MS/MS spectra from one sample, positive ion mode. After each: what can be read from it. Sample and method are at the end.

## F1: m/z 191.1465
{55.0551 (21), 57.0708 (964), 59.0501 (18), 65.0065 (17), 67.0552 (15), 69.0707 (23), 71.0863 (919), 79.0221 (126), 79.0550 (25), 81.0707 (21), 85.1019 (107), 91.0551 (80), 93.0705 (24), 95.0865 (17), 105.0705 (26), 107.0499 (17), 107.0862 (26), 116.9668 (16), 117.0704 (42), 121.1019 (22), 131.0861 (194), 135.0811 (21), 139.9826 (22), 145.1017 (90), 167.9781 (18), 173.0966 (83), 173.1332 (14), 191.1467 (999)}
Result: Assigned ions: 71.0863 C5H11+, 57.0708 C4H9+. Likely formula C10H22OS ([M+H]+, ion C10H23OS+). It comes off at 2.7 min.

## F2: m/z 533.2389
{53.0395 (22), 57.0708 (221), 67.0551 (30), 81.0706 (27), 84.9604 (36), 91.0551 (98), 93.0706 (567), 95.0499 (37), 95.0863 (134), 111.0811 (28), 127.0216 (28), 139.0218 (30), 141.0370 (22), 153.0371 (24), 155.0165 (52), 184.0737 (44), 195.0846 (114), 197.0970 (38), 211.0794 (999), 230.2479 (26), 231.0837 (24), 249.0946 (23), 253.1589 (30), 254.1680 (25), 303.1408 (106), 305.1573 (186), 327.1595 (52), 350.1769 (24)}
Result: Fragments with one fitting formula: 95.0863 C7H11+, 93.0706 C7H9+, 91.0551 C7H7+, 57.0708 C4H9+. No formula scored well. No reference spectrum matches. It comes off at 2.8 min.

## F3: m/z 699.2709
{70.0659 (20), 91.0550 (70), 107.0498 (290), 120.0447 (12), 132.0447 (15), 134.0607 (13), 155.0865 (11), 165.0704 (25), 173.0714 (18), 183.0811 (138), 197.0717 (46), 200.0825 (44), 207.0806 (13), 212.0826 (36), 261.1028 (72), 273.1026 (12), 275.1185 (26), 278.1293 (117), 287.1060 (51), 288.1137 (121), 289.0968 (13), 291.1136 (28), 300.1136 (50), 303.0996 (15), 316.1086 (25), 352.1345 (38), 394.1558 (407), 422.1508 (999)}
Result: Fragments with one fitting formula: 107.0498 C7H7O+, 91.0550 C7H7+. No formula scored well. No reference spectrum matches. It comes off at 2.7 min.

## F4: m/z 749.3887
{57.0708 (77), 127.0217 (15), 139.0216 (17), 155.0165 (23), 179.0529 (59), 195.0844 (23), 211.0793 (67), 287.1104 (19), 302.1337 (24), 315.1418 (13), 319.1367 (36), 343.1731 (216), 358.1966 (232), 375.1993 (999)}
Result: The ion at 375.1993 would be the monomer if this is a proton-bound dimer. Fragments with one fitting formula: 57.0708 C4H9+. Candidate ion formulas, none certain: C35H61N2O13S+ 0.12. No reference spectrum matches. It comes off at 2.9 min.

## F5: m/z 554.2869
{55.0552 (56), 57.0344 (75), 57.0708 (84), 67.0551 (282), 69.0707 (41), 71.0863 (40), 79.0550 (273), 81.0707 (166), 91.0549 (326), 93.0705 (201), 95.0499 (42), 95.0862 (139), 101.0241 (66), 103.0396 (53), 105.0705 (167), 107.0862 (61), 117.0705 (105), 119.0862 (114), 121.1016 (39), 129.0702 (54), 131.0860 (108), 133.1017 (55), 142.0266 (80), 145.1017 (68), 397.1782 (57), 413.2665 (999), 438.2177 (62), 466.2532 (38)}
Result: Best ion formula, uncertain: C28H45NO8P+. This ion alone may not settle the call. It comes off at 2.9 min.

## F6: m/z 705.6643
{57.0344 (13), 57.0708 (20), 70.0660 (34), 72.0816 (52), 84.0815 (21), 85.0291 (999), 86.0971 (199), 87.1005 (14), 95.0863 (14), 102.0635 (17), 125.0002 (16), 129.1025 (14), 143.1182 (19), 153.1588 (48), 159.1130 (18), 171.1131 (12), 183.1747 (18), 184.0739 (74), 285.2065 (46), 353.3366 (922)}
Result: The ion at 353.3366 would be the monomer if this is a proton-bound dimer. Fragments with one fitting formula: 86.0971 C5H12N+, 85.0291 C4H5O2+, 72.0816 C4H10N+. No formula scored well. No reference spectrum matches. It comes off at 2.7 min.

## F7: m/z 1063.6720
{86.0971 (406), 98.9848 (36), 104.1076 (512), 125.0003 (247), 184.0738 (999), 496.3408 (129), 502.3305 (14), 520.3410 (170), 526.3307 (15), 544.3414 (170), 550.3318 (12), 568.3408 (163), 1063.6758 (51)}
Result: Fragments with one fitting formula: 104.1076 C5H14NO+, 86.0971 C5H12N+. Often a marker: 104.1076 (choline); isomers are possible. No formula scored well. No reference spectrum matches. It comes off at 2.9 min.

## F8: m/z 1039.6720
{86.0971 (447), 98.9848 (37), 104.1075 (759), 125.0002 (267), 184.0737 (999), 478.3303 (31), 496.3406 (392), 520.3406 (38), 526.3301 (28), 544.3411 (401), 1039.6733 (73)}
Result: Peaks explained: 184.0737 C5H15NO4P+, 125.0002 C2H6O4P+, 104.1075 C5H14NO+, 86.0971 C5H12N+. Best ion formula, uncertain: C52H101N2O14P2+. It comes off at 2.9 min.

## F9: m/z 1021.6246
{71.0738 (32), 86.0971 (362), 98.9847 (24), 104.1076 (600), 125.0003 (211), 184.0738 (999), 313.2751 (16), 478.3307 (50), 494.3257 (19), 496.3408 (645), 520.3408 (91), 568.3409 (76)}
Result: Fragments with one fitting formula: 104.1076 C5H14NO+, 86.0971 C5H12N+. Often a marker: 104.1076 (choline); isomers are possible. No formula scored well. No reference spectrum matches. It comes off at 2.9 min.

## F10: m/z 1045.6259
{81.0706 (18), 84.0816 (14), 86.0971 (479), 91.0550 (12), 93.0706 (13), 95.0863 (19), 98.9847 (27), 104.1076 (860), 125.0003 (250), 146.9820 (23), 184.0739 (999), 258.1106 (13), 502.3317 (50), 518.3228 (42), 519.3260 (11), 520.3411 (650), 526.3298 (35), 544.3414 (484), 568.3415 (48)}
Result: Fragments with one fitting formula: 104.1076 C5H14NO+, 86.0971 C5H12N+. Often a marker: 104.1076 (choline); isomers are possible. No formula scored well. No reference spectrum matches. It comes off at 2.9 min.

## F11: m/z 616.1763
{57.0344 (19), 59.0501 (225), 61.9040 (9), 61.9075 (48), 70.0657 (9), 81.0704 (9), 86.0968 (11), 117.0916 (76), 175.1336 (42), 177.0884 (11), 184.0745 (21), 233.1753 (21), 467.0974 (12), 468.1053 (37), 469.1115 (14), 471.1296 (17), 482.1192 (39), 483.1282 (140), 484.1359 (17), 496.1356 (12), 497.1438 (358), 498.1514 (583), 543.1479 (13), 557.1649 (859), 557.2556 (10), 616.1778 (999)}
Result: Fragments with one fitting formula: 117.0916 C6H13O2+, 59.0501 C3H7O+. No formula scored well. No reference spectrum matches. It comes off at 2.8 min.

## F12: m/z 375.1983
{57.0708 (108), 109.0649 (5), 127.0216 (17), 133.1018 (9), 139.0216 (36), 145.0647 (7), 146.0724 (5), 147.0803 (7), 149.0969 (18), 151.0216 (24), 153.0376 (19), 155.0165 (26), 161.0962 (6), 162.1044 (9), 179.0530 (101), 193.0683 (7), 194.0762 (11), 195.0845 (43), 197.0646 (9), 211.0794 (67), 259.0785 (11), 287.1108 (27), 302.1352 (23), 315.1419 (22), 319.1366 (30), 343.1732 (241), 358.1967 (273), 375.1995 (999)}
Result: Probably not a sample metabolite as such: iron adduct ion, FeC18H38NOCl+. It comes off at 2.9 min.

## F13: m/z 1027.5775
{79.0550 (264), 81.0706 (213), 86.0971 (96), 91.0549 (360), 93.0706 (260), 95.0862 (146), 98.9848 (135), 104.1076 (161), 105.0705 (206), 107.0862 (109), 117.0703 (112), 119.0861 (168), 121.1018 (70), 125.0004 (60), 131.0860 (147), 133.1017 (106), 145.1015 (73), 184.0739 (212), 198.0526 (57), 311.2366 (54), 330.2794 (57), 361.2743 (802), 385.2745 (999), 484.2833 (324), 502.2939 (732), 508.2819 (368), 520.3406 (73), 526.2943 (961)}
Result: Fragments with one fitting formula: 131.0860 C10H11+, 119.0861 C9H11+, 105.0705 C8H9+, 104.1076 C5H14NO+, 93.0706 C7H9+, 91.0549 C7H7+, 81.0706 C6H9+, 79.0550 C6H7+. Often a marker: 104.1076 (choline), 91.0549 (benzyl or tropylium); isomers are possible. No formula scored well. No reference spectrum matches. It comes off at 2.9 min.

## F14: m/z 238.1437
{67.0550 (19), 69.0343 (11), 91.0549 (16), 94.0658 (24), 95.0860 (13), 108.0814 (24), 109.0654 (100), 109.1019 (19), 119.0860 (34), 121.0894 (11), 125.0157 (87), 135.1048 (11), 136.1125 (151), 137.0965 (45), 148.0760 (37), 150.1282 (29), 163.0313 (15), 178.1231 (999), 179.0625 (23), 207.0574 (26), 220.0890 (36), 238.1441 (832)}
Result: Precursor loses C2H4O2 to 178.1231. Assigned ions: 178.1231 C11H16NO+, 136.1125 C9H14N+. Likely formula C13H19NO3 ([M+H]+, ion C13H20NO3+). Class: Azoles. It comes off at 2.7 min.

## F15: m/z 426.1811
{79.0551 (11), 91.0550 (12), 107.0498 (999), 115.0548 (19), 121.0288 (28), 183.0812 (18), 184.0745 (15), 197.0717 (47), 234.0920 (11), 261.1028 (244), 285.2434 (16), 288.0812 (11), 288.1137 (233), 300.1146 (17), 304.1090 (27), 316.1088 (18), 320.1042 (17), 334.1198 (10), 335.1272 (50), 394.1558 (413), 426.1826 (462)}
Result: Precursor loses CH4O to 394.1558. Fragment formulas: 394.1558 C25H20N3O2+, 107.0498 C7H7O+. Best ion formula, uncertain: C26H24N3O3+. It comes off at 2.8 min.
Possible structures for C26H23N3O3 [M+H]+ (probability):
  COC1(Cc2ccc(O)cc2)N=C2C=NC(c3ccccc3)=CN2C1c1ccc(O)cc1 (in silico) 0.16
  other 0.84

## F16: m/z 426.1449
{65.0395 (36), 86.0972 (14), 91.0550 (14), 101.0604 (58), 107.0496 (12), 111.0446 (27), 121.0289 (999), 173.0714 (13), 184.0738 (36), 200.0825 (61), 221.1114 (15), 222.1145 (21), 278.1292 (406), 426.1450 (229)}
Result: Assigned ions: 278.1292 C17H16N3O+, 200.0825 C11H10N3O+, 121.0289 C7H5O2+, 101.0604 C5H9O2+. Likely formula C25H19N3O4 ([M+H]+, ion C25H20N3O4+). It comes off at 2.7 min.
Possible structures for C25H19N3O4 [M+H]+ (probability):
  O=C(Nc1ncc(-c2ccc(O)cc2)nc1Cc1ccccc1)C(=O)c1ccc(O)cc1 (in silico) 0.20
  other 0.80

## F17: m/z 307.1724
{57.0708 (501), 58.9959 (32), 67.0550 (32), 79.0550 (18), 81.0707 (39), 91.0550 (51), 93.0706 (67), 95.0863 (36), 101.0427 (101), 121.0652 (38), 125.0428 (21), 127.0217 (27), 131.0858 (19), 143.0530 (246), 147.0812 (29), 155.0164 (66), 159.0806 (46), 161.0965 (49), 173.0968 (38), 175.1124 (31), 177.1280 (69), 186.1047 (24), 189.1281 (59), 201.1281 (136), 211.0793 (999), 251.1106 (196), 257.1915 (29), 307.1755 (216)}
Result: Precursor loses C4H8 to 251.1106. Fragments: 251.1106 C14H19O2S+, 211.0793 C11H15O2S+, 201.1281 C14H17O+, 143.0530 C7H11OS+, 101.0427 C5H9S+, 57.0708 C4H9+. Best ion formula, uncertain: C18H27O2S+. It comes off at 2.8 min.

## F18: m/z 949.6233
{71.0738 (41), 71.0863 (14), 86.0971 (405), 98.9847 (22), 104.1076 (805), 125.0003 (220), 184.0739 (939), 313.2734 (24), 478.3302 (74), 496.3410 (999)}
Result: Fragments with one fitting formula: 104.1076 C5H14NO+, 86.0971 C5H12N+. Often a marker: 104.1076 (choline); isomers are possible. No formula scored well. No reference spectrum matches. It comes off at 2.9 min.

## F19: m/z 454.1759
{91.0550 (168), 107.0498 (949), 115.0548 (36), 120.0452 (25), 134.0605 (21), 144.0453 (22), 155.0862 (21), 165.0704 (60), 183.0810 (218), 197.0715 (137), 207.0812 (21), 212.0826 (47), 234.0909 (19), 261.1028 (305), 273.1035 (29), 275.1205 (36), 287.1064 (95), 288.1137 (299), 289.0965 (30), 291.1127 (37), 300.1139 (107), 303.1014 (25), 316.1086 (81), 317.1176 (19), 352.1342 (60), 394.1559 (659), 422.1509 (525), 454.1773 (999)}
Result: Precursor loses CH4O to 422.1509, C2H4O2 to 394.1559. Main product ions: 422.1509 C26H20N3O3+, 394.1559 C25H20N3O2+, 107.0498 C7H7O+. Likely formula C27H23N3O4 ([M+H]+, ion C27H24N3O4+). It comes off at 2.8 min.
Possible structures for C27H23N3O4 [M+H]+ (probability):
  COC1(Cc2ccc(O)cc2)N=C2C(Cc3ccccc3)=NC(c3ccc(O)cc3)=CN2C1=O (in silico) 0.20
  other 0.80

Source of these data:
Species: Mus musculus
Mass spectrometer: Q Exactive Plus
Latitude and longitude as deposited: 35.19 N, 97.44 W
Extract: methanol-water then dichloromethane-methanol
Treatment: influenza A virus infection
Method: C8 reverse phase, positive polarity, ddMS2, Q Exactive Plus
Material: lung tissue
Health: influenza
Dataset: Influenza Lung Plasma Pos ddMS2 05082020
